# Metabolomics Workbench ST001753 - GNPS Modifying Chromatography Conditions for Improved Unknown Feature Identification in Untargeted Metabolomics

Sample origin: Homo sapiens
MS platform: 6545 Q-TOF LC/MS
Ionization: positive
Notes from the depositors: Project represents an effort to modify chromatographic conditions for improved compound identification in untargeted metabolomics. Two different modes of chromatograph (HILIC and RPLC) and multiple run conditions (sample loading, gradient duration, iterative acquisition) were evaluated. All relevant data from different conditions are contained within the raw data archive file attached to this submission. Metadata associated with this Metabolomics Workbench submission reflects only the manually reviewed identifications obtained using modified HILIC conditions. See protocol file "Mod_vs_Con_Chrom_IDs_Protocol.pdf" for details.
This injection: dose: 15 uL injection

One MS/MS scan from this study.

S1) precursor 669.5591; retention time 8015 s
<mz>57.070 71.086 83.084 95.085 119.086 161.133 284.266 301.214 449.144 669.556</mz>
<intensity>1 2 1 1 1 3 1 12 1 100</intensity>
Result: Tentatively the lipid CE 18:3 (C45H74O2, [M+Na]+).
Peak formulas, by exact mass: 57.070: C4H9+; 71.086: C5H11+; 95.085: C7H11+; 161.133: C12H17+; 301.214: C18H30NaO2+; 669.556: precursor
